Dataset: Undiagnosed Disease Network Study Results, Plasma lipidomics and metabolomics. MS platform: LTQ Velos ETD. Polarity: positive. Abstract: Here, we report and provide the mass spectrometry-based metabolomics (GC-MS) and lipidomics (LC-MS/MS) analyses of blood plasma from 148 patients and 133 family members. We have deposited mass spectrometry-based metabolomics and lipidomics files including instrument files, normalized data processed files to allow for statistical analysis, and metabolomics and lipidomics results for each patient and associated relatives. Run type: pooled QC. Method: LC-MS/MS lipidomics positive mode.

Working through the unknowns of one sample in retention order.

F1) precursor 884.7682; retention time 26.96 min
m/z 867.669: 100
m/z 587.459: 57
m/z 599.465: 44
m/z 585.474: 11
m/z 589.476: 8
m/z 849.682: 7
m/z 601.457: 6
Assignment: Best ion formula, uncertain: C56H102NO6+.

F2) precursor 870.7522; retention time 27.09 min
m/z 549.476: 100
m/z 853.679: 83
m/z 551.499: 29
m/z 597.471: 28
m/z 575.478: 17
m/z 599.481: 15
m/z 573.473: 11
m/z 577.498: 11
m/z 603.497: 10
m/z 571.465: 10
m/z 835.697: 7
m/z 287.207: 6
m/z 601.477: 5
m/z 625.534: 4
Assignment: Composition C55H100NO6+; not identified further.

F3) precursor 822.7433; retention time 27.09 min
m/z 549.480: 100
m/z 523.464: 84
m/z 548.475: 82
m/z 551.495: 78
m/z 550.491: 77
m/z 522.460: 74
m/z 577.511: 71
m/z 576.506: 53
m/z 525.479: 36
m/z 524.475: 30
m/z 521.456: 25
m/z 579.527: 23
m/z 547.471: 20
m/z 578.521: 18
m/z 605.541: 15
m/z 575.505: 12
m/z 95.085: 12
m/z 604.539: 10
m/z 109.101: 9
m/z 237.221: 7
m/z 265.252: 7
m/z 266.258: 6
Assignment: Composition C51H98NO6+; not identified further. The selected precursor is its M+2 isotope peak.

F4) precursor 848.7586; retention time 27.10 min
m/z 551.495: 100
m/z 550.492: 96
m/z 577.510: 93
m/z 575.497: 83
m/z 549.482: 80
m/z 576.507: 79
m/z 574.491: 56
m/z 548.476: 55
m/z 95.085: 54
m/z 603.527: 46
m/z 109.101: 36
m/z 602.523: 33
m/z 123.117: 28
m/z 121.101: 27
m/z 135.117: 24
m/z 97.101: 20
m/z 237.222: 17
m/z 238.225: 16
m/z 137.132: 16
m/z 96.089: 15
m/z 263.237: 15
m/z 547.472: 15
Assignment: Composition C53H100NO6+; not identified further. The selected precursor is its M+2 isotope peak.

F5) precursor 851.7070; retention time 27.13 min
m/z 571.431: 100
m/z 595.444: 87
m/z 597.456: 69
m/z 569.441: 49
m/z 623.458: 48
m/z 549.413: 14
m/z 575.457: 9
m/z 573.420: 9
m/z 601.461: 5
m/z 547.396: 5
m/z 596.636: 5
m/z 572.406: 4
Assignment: Best ion formula, uncertain: C53H96NaO6+. This scan alone may not settle the call.

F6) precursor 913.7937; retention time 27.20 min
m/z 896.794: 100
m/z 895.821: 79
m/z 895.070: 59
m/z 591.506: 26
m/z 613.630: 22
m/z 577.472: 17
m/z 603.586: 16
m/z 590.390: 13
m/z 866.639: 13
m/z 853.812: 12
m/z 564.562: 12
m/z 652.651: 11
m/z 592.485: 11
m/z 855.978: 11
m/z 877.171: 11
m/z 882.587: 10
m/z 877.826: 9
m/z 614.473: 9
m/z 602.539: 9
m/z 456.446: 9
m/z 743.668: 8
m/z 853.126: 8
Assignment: Best ion formula, uncertain: C57H105N2O6+. Another ion of the same compound would help confirm this.

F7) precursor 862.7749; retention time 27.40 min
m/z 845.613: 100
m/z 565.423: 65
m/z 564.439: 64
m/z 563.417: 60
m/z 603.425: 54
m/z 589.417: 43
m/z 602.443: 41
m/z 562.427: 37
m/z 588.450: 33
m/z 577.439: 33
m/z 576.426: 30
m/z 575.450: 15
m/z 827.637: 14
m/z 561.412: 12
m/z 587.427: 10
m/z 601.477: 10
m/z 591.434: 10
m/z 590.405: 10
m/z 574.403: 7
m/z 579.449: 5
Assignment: Best ion formula, uncertain: C54H102NO6+. The selected precursor is its M+2 isotope peak.

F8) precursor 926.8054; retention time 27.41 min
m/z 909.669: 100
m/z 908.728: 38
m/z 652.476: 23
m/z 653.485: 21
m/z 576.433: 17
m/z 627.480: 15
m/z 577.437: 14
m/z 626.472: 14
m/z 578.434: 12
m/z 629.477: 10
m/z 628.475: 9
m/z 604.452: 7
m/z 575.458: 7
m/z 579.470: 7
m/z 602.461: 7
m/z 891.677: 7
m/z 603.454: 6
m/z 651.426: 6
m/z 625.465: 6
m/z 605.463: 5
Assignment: Composition C59H106NO6+; not identified further. The selected precursor is its M+2 isotope peak.
